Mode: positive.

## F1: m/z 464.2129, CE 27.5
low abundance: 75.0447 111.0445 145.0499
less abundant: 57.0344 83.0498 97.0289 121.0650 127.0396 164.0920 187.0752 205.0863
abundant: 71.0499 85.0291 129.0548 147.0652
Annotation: Tentatively CC1OC(OCC2OC(OCCc3ccc(O)cc3)C(O)C(O)C2O)C(O)C(O)C1O or a related isomer (C20H30O11, [M+NH4]+). Class: Organooxygen compounds. Confidence 0.51.
Annotated peaks: 57.0344 C3H5O+; 71.0499 C4H7O+; 75.0447 C3H7O2+; 83.0498 C5H7O+; 85.0291 C4H5O2+; 97.0289 C5H5O2+; 111.0445 C6H7O2+; 121.0650 C8H9O+; 127.0396 C6H7O3+; 129.0548 C6H9O3+; 147.0652 C6H11O4+; 164.0920 C6H14NO4+; 187.0752 C12H11O2+; 205.0863 C12H13O3+
Candidates for C20H30O11 [M+NH4]+, with the chance of each: crosatoside B, CC1OC(OC2C(OCCc3ccc(O)cc3)OC(CO)C(O)C2O)C(O)C(O)C1O 0.08; CC1OC(OCC2OC(Oc3ccc(CCO)cc3)C(O)C(O)C2O)C(O)C(O)C1O 0.07; CC1OC(OCC2OC(OCCc3ccc(O)cc3)C(O)C(O)C2O)C(O)C(O)C1O 0.05; not listed 0.80

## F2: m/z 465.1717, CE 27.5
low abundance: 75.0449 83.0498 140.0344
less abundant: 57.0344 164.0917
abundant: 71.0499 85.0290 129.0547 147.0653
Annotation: Likely formula C18H25NO12 ([M+NH4]+, ion C18H29N2O12+). Class: Benzene and substituted derivatives. Confidence 0.99.
Annotated peaks: 57.0344 C3H5O+; 71.0499 C4H7O+; 83.0498 C5H7O+; 85.0290 C4H5O2+; 129.0547 C6H9O3+; 147.0653 C6H11O4+; 164.0917 C6H14NO4+
Candidates for C18H25NO12 [M+NH4]+, with the chance of each: CC1OC(OC2C(Oc3ccc([N+](=O)[O-])cc3)OC(CO)C(O)C2O)C(O)C(O)C1O 0.21; CC1OC(OC2C(O)C(CO)OC(Oc3ccc([N+](=O)[O-])cc3)C2O)C(O)C(O)C1O 0.04; not listed 0.75

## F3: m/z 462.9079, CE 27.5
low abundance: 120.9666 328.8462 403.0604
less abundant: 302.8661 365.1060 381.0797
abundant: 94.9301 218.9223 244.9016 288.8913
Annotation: Likely inorganic or metal-containing ion. Confidence 0.65.

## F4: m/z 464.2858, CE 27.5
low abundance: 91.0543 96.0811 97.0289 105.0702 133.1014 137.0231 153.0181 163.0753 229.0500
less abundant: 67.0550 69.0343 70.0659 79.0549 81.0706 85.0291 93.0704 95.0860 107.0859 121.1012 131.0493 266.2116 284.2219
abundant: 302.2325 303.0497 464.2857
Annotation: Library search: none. No formula scored well. Mass differences fit C6H10O5 to 302.2325, C6H12O6 to 284.2219. Low-mass fragments fit 121.1012 C9H13+, 107.0859 C8H11+, 95.0860 C7H11+, 93.0704 C7H9+.

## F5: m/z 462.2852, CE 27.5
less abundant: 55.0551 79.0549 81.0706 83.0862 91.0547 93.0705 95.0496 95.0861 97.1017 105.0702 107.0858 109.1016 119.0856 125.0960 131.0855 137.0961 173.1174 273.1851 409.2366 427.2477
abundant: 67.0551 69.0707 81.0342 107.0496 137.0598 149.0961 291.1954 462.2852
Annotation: Ion formula probably C26H40NO6+. Confidence 0.78.
Annotated peaks: 55.0551 C4H7+; 67.0551 C5H7+; 69.0707 C5H9+; 79.0549 C6H7+; 81.0342 C5H5O+; 81.0706 C6H9+; 83.0862 C6H11+; 91.0547 C7H7+; 93.0705 C7H9+; 95.0496 C6H7O+; 95.0861 C7H11+; 97.1017 C7H13+; 105.0702 C8H9+; 107.0496 C7H7O+; 107.0858 C8H11+; 109.1016 C8H13+; 119.0856 C9H11+; 125.0960 C8H13O+; 131.0855 C10H11+; 137.0598 C8H9O2+; 137.0961 C9H13O+; 149.0961 C10H13O+; 173.1174 C9H17O3+; 273.1851 C18H25O2+; 291.1954 C18H27O3+; 409.2366 C26H33O4+ (2 H2O + NH3 lost); 427.2477 C26H35O5+ (H2O + NH3 lost); 462.2852 precursor

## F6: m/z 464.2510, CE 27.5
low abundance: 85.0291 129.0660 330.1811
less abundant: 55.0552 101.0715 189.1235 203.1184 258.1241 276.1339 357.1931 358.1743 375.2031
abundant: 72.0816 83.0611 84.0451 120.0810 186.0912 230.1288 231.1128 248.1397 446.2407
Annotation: Likely formula C22H33N5O6 ([M+H]+, ion C22H34N5O6+). Confidence 0.79.
Annotated peaks: 55.0552 C4H7+; 72.0816 C4H10N+; 83.0611 C4H7N2+; 84.0451 C4H6NO+; 85.0291 C4H5O2+; 101.0715 C4H9N2O+; 120.0810 C8H10N+; 186.0912 C12H12NO+; 189.1235 C8H17N2O3+; 203.1184 C12H15N2O+; 230.1288 C13H16N3O+; 231.1128 C13H15N2O2+; 248.1397 C13H18N3O2+; 258.1241 C14H16N3O2+; 276.1339 C14H18N3O3+; 330.1811 C18H24N3O3+; 357.1931 C19H25N4O3+; 375.2031 C19H27N4O4+ (C3H7NO2 lost); 446.2407 C22H32N5O5+ (H2O lost)

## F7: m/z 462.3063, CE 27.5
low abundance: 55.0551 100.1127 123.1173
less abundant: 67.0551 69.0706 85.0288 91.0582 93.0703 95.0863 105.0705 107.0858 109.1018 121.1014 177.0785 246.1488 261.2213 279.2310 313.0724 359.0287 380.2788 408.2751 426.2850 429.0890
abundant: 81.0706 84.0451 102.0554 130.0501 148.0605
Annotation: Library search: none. No formula scored well. Mass differences fit 2 H2O to 426.2850, 3 H2O to 408.2751. Low-mass fragments fit 148.0605 C5H10NO4+, 130.0501 C5H8NO3+, 121.1014 C9H13+, 109.1018 C8H13+, 107.0858 C8H11+, 105.0705 C8H9+, 102.0554 C4H8NO2+, 93.0703 C7H9+, 85.0288 C4H5O2+.

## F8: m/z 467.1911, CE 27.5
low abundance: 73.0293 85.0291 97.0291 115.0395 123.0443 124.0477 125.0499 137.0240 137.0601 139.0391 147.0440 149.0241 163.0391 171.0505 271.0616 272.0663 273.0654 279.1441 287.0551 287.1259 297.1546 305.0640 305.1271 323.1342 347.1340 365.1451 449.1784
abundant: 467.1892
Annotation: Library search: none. No formula scored well. Low-mass fragments fit 139.0391 C7H7O3+, 137.0601 C8H9O2+, 123.0443 C7H7O2+, 115.0395 C5H7O3+, 97.0291 C5H5O2+.

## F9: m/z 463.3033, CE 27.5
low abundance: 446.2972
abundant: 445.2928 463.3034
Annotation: Likely formula C25H44O6 ([M+Na]+, ion C25H44NaO6+). Confidence 0.82.
Annotated peaks: 445.2928 C25H42NaO5+ (H2O lost); 463.3034 precursor

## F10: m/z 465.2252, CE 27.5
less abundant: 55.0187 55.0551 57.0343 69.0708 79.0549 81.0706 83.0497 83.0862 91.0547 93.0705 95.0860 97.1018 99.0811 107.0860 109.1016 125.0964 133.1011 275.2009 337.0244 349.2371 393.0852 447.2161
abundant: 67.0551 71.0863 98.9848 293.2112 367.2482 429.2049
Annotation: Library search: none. Candidate ion formulas, none certain: C21H38O9P+ (score 0.88, explains 61%). The first would be C21H37O9P as [M+H]+. Under C21H38O9P+: main product ions: 447.2161 C21H36O8P+, 429.2049 C21H34O7P+, 367.2482 C21H35O5+, 293.2112 C18H29O3+, 275.2009 C18H27O2+, 133.1011 C10H13+, 125.0964 C8H13O+, 109.1016 C8H13+, 107.0860 C8H11+, 99.0811 C6H11O+, 98.9848 H4O4P+, 97.1018 C7H13+, 95.0860 C7H11+, 93.0705 C7H9+, 91.0547 C7H7+, 83.0862 C6H11+, 83.0497 C5H7O+, 81.0706 C6H9+, 79.0549 C6H7+, 71.0863 C5H11+, 69.0708 C5H9+, 67.0551 C5H7+, 57.0343 C3H5O+, 55.0551 C4H7+, 55.0187 C3H3O+. Mass differences fit H2O to 447.2161, 2 H2O to 429.2049, H3PO4 to 367.2482.

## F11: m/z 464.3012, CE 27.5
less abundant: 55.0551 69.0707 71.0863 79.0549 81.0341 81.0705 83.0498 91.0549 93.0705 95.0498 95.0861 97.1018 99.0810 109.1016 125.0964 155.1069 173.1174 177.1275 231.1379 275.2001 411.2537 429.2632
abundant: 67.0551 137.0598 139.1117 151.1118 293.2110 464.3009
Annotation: Ion formula probably C26H42NO6+. Confidence 0.74.
Annotated peaks: 55.0551 C4H7+; 67.0551 C5H7+; 69.0707 C5H9+; 71.0863 C5H11+; 79.0549 C6H7+; 81.0341 C5H5O+; 81.0705 C6H9+; 83.0498 C5H7O+; 91.0549 C7H7+; 93.0705 C7H9+; 95.0498 C6H7O+; 95.0861 C7H11+; 97.1018 C7H13+; 99.0810 C6H11O+; 109.1016 C8H13+; 125.0964 C8H13O+; 137.0598 C8H9O2+; 139.1117 C9H15O+; 151.1118 C10H15O+; 155.1069 C9H15O2+; 173.1174 C9H17O3+; 177.1275 C12H17O+; 231.1379 C15H19O2+; 275.2001 C18H27O2+; 293.2110 C18H29O3+; 411.2537 C26H35O4+ (2 H2O + NH3 lost); 429.2632 C26H37O5+ (H2O + NH3 lost); 464.3009 precursor

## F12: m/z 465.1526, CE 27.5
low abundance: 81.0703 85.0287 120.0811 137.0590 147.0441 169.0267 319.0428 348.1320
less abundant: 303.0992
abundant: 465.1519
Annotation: Ion formula probably C24H26NaO8+. Confidence 0.74.
Annotated peaks: 81.0703 C6H9+; 85.0287 C4H5O2+; 137.0590 C8H9O2+; 147.0441 C9H7O2+; 169.0267 C9H6NaO2+; 303.0992 C18H16NaO3+; 319.0428 C13H12NaO8+; 465.1519 precursor

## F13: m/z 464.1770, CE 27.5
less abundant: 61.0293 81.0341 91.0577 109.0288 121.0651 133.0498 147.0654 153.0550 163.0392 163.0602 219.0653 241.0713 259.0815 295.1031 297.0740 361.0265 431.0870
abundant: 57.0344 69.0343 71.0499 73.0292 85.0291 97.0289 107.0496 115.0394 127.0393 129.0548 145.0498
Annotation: Tentatively Gaultherin, COC(=O)c1ccccc1OC1OC(COC2OCC(O)C(O)C2O)C(O)C(O)C1O or a related isomer (C19H26O12, [M+NH4]+). Class: Organooxygen compounds. Confidence 0.59.
Annotated peaks: 57.0344 C3H5O+; 61.0293 C2H5O2+; 69.0343 C4H5O+; 71.0499 C4H7O+; 73.0292 C3H5O2+; 81.0341 C5H5O+; 85.0291 C4H5O2+; 97.0289 C5H5O2+; 107.0496 C7H7O+; 109.0288 C6H5O2+; 115.0394 C5H7O3+; 121.0651 C8H9O+; 127.0393 C6H7O3+; 129.0548 C6H9O3+; 133.0498 C5H9O4+; 145.0498 C6H9O4+; 147.0654 C6H11O4+; 153.0550 C8H9O3+; 163.0392 C9H7O3+; 163.0602 C6H11O5+; 219.0653 C12H11O4+; 241.0713 C11H13O6+; 259.0815 C11H15O7+; 295.1031 C11H19O9+
Candidates for C19H26O12 [M+NH4]+, with the chance of each: Gaultherin, COC(=O)c1ccccc1OC1OC(COC2OCC(O)C(O)C2O)C(O)C(O)C1O 0.59; not listed 0.41

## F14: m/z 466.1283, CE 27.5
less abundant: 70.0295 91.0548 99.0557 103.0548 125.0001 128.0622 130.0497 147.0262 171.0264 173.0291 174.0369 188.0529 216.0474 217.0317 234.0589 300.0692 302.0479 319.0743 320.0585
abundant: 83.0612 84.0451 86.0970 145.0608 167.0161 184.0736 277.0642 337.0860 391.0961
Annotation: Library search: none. No formula scored well. Mass differences fit C2H5NO2 to 391.0961, C5H7NO3 to 337.0860. Low-mass fragments fit 145.0608 C5H9N2O3+, 130.0497 C5H8NO3+, 103.0548 C8H7+, 99.0557 C4H7N2O+, 91.0548 C7H7+, 86.0970 C5H12N+.

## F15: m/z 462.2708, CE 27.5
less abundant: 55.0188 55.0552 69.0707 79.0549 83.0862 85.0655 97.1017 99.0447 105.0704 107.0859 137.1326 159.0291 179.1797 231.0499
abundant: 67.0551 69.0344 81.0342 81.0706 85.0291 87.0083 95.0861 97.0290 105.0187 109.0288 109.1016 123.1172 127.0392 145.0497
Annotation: Likely formula C22H36O9 ([M+NH4]+, ion C22H40NO9+). Confidence 0.78.
Annotated peaks: 55.0188 C3H3O+; 55.0552 C4H7+; 67.0551 C5H7+; 69.0344 C4H5O+; 69.0707 C5H9+; 79.0549 C6H7+; 81.0342 C5H5O+; 81.0706 C6H9+; 83.0862 C6H11+; 85.0291 C4H5O2+; 85.0655 C5H9O+; 87.0083 C3H3O3+; 95.0861 C7H11+; 97.0290 C5H5O2+; 97.1017 C7H13+; 99.0447 C5H7O2+; 105.0187 C3H5O4+; 105.0704 C8H9+; 107.0859 C8H11+; 109.0288 C6H5O2+; 109.1016 C8H13+; 123.1172 C9H15+; 127.0392 C6H7O3+; 137.1326 C10H17+; 145.0497 C6H9O4+; 159.0291 C6H7O5+; 179.1797 C13H23+; 231.0499 C9H11O7+

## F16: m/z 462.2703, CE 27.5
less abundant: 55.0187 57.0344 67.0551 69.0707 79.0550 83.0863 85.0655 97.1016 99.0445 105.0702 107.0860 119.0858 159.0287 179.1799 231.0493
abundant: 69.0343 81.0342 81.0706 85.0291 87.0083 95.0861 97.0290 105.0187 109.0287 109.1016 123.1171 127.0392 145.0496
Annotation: Likely formula C22H36O9 ([M+NH4]+, ion C22H40NO9+). Confidence 0.78.
Annotated peaks: 55.0187 C3H3O+; 57.0344 C3H5O+; 67.0551 C5H7+; 69.0343 C4H5O+; 69.0707 C5H9+; 79.0550 C6H7+; 81.0342 C5H5O+; 81.0706 C6H9+; 83.0863 C6H11+; 85.0291 C4H5O2+; 85.0655 C5H9O+; 87.0083 C3H3O3+; 95.0861 C7H11+; 97.0290 C5H5O2+; 97.1016 C7H13+; 99.0445 C5H7O2+; 105.0187 C3H5O4+; 105.0702 C8H9+; 107.0860 C8H11+; 109.0287 C6H5O2+; 109.1016 C8H13+; 119.0858 C9H11+; 123.1171 C9H15+; 127.0392 C6H7O3+; 145.0496 C6H9O4+; 159.0287 C6H7O5+; 179.1799 C13H23+; 231.0493 C9H11O7+

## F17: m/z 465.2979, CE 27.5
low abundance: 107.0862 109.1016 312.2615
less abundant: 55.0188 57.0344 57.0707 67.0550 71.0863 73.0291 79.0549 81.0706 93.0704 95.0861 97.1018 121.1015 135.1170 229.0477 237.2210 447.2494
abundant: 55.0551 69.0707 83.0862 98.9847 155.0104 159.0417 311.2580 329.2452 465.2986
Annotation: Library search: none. Candidate ion formulas, none certain: C23H46O7P+ (score 0.52, explains 51%); C28H42NaO4+ (score 0.10, explains 59%). The first would be C23H45O7P as [M+H]+. Under C23H46O7P+: main product ions: 311.2580 C19H35O3+, 237.2210 C16H29O+, 229.0477 C6H14O7P+, 159.0417 C3H12O5P+, 155.0104 C3H8O5P+, 135.1170 C10H15+, 121.1015 C9H13+, 109.1016 C8H13+, 107.0862 C8H11+, 98.9847 H4O4P+, 97.1018 C7H13+, 95.0861 C7H11+, 93.0704 C7H9+, 83.0862 C6H11+, 81.0706 C6H9+, 79.0549 C6H7+, 73.0291 C3H5O2+, 71.0863 C5H11+, 69.0707 C5H9+, 67.0550 C5H7+, 57.0707 C4H9+, 57.0344 C3H5O+, 55.0551 C4H7+, 55.0188 C3H3O+.

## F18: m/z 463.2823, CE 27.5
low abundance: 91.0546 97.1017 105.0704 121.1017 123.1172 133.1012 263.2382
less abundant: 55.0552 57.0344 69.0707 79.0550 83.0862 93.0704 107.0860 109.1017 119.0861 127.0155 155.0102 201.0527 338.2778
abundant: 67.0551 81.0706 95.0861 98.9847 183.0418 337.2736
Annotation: Tentatively CCCCCC=CCC=CCCCCCCCC(=O)OCC(O)COP(=O)(O)OCC or a related isomer (C23H43O7P, [M+H]+). Class: Glycerophospholipids. Confidence 0.61.
Annotated peaks: 55.0552 C4H7+; 57.0344 C3H5O+; 67.0551 C5H7+; 69.0707 C5H9+; 79.0550 C6H7+; 81.0706 C6H9+; 83.0862 C6H11+; 91.0546 C7H7+; 93.0704 C7H9+; 95.0861 C7H11+; 97.1017 C7H13+; 98.9847 H4O4P+; 105.0704 C8H9+; 107.0860 C8H11+; 109.1017 C8H13+; 119.0861 C9H11+; 123.1172 C9H15+; 127.0155 C2H8O4P+; 155.0102 C3H8O5P+; 183.0418 C5H12O5P+; 201.0527 C5H14O6P+; 337.2736 C21H37O3+
Candidates for C23H43O7P [M+H]+, with the chance of each: CCCCCC=CCC=CCCCCCCCC(=O)OCC(O)COP(=O)(O)OCC 0.61; CCCCCC=CCC=CCCCCCCCC(=O)OC(CO)COP(=O)(O)OCC (in silico) 0.03; not listed 0.36

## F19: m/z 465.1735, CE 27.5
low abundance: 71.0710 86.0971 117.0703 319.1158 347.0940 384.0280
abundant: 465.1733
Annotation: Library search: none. No formula scored well. Mass differences fit C6H10O4 to 319.1158. Low-mass fragments fit 117.0703 C9H9+.

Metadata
Study organism: Sagittaria trifolia
Acquired on: Q Exactive
Study: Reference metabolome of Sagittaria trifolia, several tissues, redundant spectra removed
